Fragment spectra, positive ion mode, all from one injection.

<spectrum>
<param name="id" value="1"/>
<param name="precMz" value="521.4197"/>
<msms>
  <pt Mz="184.0728" height="0.198" assignment="C9H12O4+•"/>
  <pt Mz="391.3562" height="0.097" assignment="C26H47O2+"/>
  <pt Mz="401.1985" height="0.122"/>
  <pt Mz="405.3703" height="0.099"/>
  <pt Mz="419.3890" height="0.082" assignment="C28H51O2+"/>
  <pt Mz="467.3873" height="0.218" assignment="C32H51O2+ (loss of 3 H2O)"/>
  <pt Mz="485.3964" height="0.154"/>
  <pt Mz="503.3329" height="0.070"/>
  <pt Mz="503.4106" height="0.967" assignment="C32H55O4+ (loss of H2O)"/>
  <pt Mz="521.4211" height="1.000" assignment="C32H57O5+ precursor"/>
</msms>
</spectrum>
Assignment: Best ion formula, uncertain: C32H57O5+. Estimated probability 0.60. tR 118 s.
Ranked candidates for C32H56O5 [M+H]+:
- CCCCCCCCOC(=O)CCC(C)C1CCC2C3C(O)CC4CC(O)CCC4(C)C3CC(O)C12C: 0.38
- CC(C)CCCCCOC(=O)CCC(C)C1CCC2C3C(O)CC4CC(O)CCC4(C)C3CC(O)C12C: 0.04
- other: 0.58

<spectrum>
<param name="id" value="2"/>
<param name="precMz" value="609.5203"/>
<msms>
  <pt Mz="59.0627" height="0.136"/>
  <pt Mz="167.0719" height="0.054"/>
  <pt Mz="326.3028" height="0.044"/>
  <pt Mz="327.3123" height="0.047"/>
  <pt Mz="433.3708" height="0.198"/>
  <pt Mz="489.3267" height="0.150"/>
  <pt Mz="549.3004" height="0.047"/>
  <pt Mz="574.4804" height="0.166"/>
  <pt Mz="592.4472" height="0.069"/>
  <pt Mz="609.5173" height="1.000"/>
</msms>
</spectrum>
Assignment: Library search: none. No confident formula. tR 178 s.

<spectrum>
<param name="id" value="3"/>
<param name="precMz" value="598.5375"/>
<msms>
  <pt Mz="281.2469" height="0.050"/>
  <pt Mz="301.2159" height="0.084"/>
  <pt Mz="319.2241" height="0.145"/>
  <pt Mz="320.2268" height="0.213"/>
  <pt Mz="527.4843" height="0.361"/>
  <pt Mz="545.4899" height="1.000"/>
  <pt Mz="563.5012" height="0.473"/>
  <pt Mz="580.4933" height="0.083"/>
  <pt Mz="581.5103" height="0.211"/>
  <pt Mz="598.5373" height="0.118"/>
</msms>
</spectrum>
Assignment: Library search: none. No confident formula. Precursor loses NH3 to 581.5103, H2O + NH3 to 563.5012. tR 193 s.

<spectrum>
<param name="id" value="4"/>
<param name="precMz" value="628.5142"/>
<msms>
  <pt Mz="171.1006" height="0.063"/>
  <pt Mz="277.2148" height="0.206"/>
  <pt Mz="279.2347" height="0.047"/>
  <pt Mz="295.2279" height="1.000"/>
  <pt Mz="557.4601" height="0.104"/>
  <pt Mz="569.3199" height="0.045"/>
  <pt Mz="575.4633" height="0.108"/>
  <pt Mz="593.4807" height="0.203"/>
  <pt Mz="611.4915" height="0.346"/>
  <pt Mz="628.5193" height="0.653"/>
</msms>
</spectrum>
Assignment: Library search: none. No confident formula. Precursor loses NH3 to 611.4915, H2O + NH3 to 593.4807. tR 121 s.

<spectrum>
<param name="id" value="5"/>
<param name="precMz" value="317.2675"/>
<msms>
  <pt Mz="98.9763" height="0.111"/>
  <pt Mz="111.1167" height="0.092" assignment="C8H15+"/>
  <pt Mz="147.1136" height="0.094"/>
  <pt Mz="245.2287" height="0.177"/>
  <pt Mz="256.9633" height="0.734"/>
  <pt Mz="263.2363" height="0.325" assignment="C18H31O+ (loss of 3 H2O)"/>
  <pt Mz="281.2469" height="1.000" assignment="C18H33O2+ (loss of 2 H2O)"/>
  <pt Mz="282.2513" height="0.115"/>
  <pt Mz="299.2545" height="0.148"/>
  <pt Mz="317.2632" height="0.208"/>
</msms>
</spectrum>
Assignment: Tentatively 9,10-Dihydroxystearic acid, CCCCCCCCC(O)C(O)CCCCCCCC(=O)O or a related isomer (C18H36O4, [M+H]+). Estimated probability 0.64. tR 159 s.
Ranked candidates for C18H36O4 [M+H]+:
- 9,10-Dihydroxystearic acid, CCCCCCCCC(O)C(O)CCCCCCCC(=O)O: 0.32
- 10,11-dihydroxy stearic acid, CCCCCCCC(O)C(O)CCCCCCCCC(=O)O: 0.04
- other: 0.64

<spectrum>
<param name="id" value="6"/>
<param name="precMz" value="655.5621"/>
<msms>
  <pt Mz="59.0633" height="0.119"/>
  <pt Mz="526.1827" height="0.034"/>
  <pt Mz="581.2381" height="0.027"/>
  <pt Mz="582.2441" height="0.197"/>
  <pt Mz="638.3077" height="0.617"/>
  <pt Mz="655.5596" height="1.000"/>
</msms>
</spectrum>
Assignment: Ion formula C38H75N2O6+; adduct and structure open. Another ion of the same compound would help confirm this. tR 158 s.

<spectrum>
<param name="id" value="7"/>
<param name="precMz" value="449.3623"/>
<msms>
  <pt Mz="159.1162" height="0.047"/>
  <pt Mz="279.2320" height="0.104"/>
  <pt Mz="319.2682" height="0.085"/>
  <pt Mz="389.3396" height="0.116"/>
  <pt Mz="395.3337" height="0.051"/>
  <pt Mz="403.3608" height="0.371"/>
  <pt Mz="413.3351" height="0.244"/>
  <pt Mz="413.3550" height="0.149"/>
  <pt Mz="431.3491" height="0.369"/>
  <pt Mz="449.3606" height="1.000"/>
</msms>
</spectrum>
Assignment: Ion formula C28H49O4+; adduct and structure open. Another ion of the same compound would help confirm this. tR 115 s.

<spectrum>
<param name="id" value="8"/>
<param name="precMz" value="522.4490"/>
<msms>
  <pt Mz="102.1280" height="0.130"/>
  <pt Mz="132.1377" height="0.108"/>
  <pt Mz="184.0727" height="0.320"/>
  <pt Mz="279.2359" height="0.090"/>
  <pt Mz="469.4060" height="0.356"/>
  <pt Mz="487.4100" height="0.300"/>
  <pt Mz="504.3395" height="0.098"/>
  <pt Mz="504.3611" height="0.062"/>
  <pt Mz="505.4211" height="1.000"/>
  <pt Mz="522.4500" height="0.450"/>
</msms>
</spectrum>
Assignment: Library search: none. No confident formula. By mass alone: 132.1377 C7H18NO+, 102.1280 C6H16N+. tR 193 s.

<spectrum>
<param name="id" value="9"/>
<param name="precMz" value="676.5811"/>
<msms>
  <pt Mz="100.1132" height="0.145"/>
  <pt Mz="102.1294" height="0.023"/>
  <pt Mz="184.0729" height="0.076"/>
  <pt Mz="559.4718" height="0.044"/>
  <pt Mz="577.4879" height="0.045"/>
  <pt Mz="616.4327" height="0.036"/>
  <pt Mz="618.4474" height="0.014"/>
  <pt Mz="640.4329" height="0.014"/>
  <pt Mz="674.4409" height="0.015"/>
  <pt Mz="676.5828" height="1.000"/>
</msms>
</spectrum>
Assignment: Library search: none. No confident formula. By mass alone: 100.1132 C6H14N+. tR 171 s.

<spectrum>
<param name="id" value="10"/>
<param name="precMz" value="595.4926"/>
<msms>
  <pt Mz="279.2302" height="0.096"/>
  <pt Mz="316.2007" height="0.084"/>
  <pt Mz="391.3568" height="0.126" assignment="C26H47O2+"/>
  <pt Mz="405.3728" height="0.137" assignment="C27H49O2+"/>
  <pt Mz="535.3677" height="0.105"/>
  <pt Mz="559.4700" height="0.547" assignment="C36H63O4+ (loss of 2 H2O)"/>
  <pt Mz="560.4763" height="0.307"/>
  <pt Mz="577.4807" height="1.000" assignment="C36H65O5+ (loss of H2O)"/>
  <pt Mz="578.4810" height="0.085"/>
  <pt Mz="595.4895" height="0.732" assignment="C36H67O6+ precursor"/>
</msms>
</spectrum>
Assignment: Likely formula C36H66O6 ([M+H]+, ion C36H67O6+). Estimated probability 0.86. tR 128 s.

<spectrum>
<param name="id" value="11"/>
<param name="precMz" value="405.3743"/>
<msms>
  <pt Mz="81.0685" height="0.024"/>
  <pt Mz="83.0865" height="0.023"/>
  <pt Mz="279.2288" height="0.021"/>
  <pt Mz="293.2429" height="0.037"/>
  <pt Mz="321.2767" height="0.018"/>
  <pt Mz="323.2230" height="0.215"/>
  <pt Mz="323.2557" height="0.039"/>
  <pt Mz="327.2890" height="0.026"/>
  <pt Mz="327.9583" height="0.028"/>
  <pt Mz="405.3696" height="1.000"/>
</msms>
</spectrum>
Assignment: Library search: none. No confident formula. By mass alone: 83.0865 C6H11+. tR 188 s.

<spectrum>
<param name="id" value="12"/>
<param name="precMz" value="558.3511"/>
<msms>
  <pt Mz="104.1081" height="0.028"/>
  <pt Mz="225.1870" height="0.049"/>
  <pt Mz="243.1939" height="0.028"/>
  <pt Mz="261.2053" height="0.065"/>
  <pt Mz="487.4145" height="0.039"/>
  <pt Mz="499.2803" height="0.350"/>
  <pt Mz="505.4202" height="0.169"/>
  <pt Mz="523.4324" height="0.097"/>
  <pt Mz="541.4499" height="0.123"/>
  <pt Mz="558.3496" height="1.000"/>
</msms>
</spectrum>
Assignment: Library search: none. No confident formula. Precursor loses C3H9N to 499.2803. By mass alone: 104.1081 C5H14NO+. tR 134 s.

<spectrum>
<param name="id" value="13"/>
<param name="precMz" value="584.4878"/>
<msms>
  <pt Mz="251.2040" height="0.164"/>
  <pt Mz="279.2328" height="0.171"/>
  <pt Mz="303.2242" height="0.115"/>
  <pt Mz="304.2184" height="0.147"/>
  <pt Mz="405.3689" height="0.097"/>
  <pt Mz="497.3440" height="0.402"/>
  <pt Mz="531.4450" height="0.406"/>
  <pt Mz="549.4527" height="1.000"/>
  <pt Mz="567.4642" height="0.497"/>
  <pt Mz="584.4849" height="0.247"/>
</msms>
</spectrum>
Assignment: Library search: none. No confident formula. Precursor loses NH3 to 567.4642, H2O + NH3 to 549.4527. tR 110 s.

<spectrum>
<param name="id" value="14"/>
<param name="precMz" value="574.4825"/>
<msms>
  <pt Mz="104.1085" height="0.055"/>
  <pt Mz="277.2155" height="0.190" assignment="C18H29O2+"/>
  <pt Mz="279.2318" height="0.215" assignment="C18H31O2+"/>
  <pt Mz="369.3288" height="0.058"/>
  <pt Mz="460.3503" height="0.065"/>
  <pt Mz="515.3080" height="0.643"/>
  <pt Mz="521.4258" height="0.053"/>
  <pt Mz="539.4471" height="0.216" assignment="C36H59O3+ (loss of H2O + NH3)"/>
  <pt Mz="556.4487" height="0.090"/>
  <pt Mz="557.4583" height="1.000" assignment="C36H61O4+ (loss of NH3)"/>
</msms>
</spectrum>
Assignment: Best ion formula, uncertain: C36H64NO4+. Estimated probability 0.77. tR 202 s.

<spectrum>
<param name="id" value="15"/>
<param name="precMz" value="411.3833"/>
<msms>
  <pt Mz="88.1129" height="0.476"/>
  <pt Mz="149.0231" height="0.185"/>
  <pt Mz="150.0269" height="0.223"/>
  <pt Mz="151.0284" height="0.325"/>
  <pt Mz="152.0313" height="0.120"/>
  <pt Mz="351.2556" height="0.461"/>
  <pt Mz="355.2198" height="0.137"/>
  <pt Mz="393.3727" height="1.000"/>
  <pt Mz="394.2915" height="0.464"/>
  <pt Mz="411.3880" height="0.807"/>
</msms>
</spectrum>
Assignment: Best ion formula, uncertain: C26H51O3+. tR 215 s.

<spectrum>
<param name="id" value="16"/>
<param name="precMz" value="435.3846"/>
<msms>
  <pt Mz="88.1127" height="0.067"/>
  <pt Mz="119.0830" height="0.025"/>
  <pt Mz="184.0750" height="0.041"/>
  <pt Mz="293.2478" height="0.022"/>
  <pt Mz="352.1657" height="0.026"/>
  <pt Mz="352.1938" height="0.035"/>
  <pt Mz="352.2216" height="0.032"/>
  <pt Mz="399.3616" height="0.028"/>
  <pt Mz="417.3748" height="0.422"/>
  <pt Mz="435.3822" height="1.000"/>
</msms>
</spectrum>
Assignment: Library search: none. No confident formula. Precursor loses H2O to 417.3748. By mass alone: 88.1127 C5H14N+. tR 237 s.

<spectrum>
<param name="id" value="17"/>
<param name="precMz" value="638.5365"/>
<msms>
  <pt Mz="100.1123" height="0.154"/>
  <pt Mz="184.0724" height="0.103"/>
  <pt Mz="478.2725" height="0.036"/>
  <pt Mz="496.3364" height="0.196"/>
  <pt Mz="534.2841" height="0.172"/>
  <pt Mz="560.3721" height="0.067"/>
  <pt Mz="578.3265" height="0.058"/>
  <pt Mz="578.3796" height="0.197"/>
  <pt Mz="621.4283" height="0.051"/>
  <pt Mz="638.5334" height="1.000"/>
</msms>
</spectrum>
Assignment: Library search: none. No confident formula. By mass alone: 100.1123 C6H14N+. tR 88 s.

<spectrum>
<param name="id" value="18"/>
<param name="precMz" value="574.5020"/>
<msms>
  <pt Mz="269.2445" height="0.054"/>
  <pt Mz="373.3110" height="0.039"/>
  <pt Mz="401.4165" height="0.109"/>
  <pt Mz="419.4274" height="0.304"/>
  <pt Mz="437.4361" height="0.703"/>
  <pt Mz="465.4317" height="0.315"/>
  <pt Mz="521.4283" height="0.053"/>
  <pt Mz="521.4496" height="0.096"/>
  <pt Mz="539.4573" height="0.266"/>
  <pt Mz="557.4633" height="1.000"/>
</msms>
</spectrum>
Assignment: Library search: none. Candidate ion formulas, none certain: C33H68NO6+ (56% of fragment height). Top candidate: [M+NH4]+ of C33H64O6. If C33H68NO6+: fragment formulas: 465.4317 C30H57O3+, 437.4361 C29H57O2+. tR 244 s.

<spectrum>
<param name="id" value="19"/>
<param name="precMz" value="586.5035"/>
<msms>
  <pt Mz="209.1524" height="0.071"/>
  <pt Mz="279.2321" height="0.774" assignment="C18H31O2+"/>
  <pt Mz="289.2362" height="0.068" assignment="C16H33O4+"/>
  <pt Mz="297.2448" height="0.230" assignment="C21H31N+•"/>
  <pt Mz="515.4525" height="0.099"/>
  <pt Mz="533.4526" height="0.178"/>
  <pt Mz="551.4553" height="0.160"/>
  <pt Mz="569.4251" height="0.140"/>
  <pt Mz="569.4650" height="0.306"/>
  <pt Mz="586.5013" height="1.000" assignment="C34H68NO6+ precursor"/>
</msms>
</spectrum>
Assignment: Best ion formula, uncertain: C34H68NO6+. Estimated probability 0.73. tR 170 s.

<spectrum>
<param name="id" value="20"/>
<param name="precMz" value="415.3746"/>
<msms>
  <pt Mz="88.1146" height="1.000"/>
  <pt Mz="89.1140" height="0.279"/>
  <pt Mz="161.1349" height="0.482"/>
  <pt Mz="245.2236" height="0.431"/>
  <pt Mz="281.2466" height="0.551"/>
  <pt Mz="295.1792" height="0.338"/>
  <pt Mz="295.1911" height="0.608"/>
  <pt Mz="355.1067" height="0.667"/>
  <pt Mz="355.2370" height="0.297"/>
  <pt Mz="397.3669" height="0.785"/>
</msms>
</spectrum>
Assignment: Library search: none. No confident formula. Precursor loses H2O to 397.3669. tR 167 s.

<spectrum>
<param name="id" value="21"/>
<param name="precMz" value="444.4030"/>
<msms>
  <pt Mz="251.1952" height="0.043"/>
  <pt Mz="315.1798" height="0.034"/>
  <pt Mz="391.3569" height="1.000" assignment="C26H47O2+ (loss of 2 H2O + NH3)"/>
  <pt Mz="409.3562" height="0.040"/>
  <pt Mz="427.3041" height="0.072"/>
  <pt Mz="427.3781" height="0.106" assignment="C26H51O4+ (loss of NH3)"/>
  <pt Mz="444.4030" height="0.111" assignment="C26H54NO4+ precursor"/>
</msms>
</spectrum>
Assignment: Likely formula C26H50O4 ([M+NH4]+, ion C26H54NO4+). Estimated probability 0.78. tR 138 s.

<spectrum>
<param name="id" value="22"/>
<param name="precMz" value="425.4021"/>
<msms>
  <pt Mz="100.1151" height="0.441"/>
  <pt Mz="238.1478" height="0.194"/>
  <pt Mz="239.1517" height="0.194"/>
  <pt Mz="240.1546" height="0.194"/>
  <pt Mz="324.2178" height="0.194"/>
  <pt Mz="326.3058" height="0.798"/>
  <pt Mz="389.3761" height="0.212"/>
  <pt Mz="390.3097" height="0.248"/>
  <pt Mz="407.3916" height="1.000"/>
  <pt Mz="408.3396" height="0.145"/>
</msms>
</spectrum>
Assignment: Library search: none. No confident formula. Precursor loses H2O to 407.3916. tR 177 s.

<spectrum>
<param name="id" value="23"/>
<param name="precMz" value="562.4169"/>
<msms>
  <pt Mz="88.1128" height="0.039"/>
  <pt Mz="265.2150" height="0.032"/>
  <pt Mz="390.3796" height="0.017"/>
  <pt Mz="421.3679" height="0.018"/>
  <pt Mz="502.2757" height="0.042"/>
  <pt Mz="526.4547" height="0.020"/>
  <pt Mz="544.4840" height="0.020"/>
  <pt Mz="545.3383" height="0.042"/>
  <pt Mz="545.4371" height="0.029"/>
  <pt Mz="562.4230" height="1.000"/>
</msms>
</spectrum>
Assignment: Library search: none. No confident formula. By mass alone: 88.1128 C5H14N+. tR 224 s.

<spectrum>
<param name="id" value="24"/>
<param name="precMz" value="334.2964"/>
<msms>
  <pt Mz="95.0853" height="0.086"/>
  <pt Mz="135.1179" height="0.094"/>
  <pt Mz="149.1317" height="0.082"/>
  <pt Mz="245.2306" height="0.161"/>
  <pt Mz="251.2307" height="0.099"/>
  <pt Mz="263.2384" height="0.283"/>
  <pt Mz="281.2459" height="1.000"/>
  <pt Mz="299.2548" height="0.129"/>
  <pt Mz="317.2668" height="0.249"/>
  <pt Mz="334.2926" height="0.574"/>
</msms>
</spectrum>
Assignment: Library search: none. No confident formula. By mass alone: 95.0853 C7H11+. tR 182 s.

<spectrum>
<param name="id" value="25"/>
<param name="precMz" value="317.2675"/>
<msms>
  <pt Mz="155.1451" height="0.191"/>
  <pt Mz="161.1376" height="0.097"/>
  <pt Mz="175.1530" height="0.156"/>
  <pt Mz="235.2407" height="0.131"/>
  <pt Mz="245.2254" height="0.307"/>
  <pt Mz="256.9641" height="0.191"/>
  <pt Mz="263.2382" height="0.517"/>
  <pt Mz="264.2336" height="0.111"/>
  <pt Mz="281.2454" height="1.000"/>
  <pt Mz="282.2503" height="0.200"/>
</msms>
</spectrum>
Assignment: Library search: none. No confident formula. Precursor loses 3 H2O to 263.2382. tR 189 s.

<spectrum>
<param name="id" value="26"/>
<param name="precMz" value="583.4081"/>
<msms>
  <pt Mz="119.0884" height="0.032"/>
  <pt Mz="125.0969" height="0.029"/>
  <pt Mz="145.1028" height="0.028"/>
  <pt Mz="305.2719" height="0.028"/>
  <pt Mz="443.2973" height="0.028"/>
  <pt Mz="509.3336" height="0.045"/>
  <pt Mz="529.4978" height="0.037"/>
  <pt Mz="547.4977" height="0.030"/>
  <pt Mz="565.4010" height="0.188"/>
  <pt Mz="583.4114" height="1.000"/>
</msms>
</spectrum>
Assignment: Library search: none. Candidate ion formulas, none certain: C33H56N2NaO5+ (71% of fragment height). Precursor loses H2O to 565.4010. By mass alone: 125.0969 C8H13O+. tR 212 s.

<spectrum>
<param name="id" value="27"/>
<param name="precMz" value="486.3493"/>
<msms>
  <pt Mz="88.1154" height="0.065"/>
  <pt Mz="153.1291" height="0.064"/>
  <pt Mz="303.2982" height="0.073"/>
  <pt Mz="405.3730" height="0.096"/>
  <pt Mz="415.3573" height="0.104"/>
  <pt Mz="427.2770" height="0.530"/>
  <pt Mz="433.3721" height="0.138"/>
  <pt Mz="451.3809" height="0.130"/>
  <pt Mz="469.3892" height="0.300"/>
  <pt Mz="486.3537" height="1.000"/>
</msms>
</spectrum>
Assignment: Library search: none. No confident formula. Precursor loses C3H9N to 427.2770. tR 115 s.

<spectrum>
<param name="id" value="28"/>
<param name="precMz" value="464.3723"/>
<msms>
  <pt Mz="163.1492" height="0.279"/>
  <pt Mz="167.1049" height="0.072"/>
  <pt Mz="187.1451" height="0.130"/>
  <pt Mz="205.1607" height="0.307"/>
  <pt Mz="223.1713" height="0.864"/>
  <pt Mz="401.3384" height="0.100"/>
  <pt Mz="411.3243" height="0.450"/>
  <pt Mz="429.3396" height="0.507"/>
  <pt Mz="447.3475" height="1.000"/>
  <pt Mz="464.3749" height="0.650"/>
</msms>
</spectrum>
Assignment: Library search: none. No confident formula. Precursor loses NH3 to 447.3475. By mass alone: 163.1492 C12H19+. tR 104 s.

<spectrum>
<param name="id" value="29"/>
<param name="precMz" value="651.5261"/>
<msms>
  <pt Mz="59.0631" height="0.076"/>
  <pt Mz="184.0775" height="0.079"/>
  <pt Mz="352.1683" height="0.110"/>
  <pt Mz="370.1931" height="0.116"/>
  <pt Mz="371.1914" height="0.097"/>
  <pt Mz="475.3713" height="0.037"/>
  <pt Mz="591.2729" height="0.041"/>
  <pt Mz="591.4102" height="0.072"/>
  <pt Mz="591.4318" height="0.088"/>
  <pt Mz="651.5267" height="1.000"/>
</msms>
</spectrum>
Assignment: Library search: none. No confident formula. tR 170 s.

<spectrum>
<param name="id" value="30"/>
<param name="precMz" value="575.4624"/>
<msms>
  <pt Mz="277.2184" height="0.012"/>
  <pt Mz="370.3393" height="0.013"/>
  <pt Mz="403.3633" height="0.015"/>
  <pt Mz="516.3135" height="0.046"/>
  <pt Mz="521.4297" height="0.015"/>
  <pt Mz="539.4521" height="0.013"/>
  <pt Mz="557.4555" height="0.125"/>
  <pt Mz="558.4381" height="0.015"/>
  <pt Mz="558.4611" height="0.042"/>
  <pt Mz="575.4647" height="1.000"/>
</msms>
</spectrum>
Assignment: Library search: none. No confident formula. Precursor loses NH3 to 558.4381, H2O to 557.4555. tR 190 s.

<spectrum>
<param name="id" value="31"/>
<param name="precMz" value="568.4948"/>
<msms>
  <pt Mz="279.2299" height="0.034"/>
  <pt Mz="401.3456" height="0.034"/>
  <pt Mz="417.3771" height="0.073"/>
  <pt Mz="497.4404" height="0.106"/>
  <pt Mz="505.4199" height="0.032"/>
  <pt Mz="510.3950" height="0.081"/>
  <pt Mz="515.4441" height="0.338" assignment="C34H59O3+ (loss of 2 H2O + NH3)"/>
  <pt Mz="533.4545" height="1.000" assignment="C34H61O4+ (loss of H2O + NH3)"/>
  <pt Mz="551.4630" height="0.372"/>
  <pt Mz="568.4911" height="0.167" assignment="C34H66NO5+ precursor"/>
</msms>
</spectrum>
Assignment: Best ion formula, uncertain: C34H66NO5+. Another ion of the same compound would help confirm this. Estimated probability 0.54. tR 173 s.

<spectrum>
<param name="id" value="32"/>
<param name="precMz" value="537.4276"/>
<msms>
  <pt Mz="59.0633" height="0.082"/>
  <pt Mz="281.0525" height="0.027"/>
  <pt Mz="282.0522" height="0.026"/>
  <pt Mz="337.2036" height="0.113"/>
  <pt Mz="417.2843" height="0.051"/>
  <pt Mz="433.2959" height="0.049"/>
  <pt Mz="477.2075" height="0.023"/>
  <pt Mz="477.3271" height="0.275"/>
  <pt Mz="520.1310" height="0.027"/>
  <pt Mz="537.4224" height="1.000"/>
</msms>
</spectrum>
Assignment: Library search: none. No confident formula. tR 251 s.

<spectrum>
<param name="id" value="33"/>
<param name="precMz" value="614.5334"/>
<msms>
  <pt Mz="245.2263" height="0.143" assignment="C18H29+"/>
  <pt Mz="263.2368" height="0.254" assignment="C18H31O+"/>
  <pt Mz="279.2333" height="0.055" assignment="C18H31O2+"/>
  <pt Mz="281.2470" height="0.939" assignment="C18H33O2+"/>
  <pt Mz="299.2575" height="0.243" assignment="C18H35O3+"/>
  <pt Mz="317.2683" height="0.587" assignment="C18H37O4+"/>
  <pt Mz="561.4858" height="0.523" assignment="C36H65O4+ (loss of 2 H2O + NH3)"/>
  <pt Mz="579.4935" height="1.000"/>
  <pt Mz="597.5042" height="0.679"/>
  <pt Mz="614.5338" height="0.335" assignment="C36H72NO6+ precursor"/>
</msms>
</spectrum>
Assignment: Likely formula C36H68O6 ([M+NH4]+, ion C36H72NO6+). Estimated probability 0.89. tR 157 s.

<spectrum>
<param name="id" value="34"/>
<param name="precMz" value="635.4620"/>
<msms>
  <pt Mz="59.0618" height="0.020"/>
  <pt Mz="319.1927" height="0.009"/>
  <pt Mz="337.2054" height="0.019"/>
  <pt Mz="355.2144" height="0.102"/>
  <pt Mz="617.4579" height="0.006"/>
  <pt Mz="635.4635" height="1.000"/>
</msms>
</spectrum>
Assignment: Best ion formula, uncertain: C36H68KO6+. Another ion of the same compound would help confirm this. tR 173 s.

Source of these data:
Run details: run type: pooled QC
Title: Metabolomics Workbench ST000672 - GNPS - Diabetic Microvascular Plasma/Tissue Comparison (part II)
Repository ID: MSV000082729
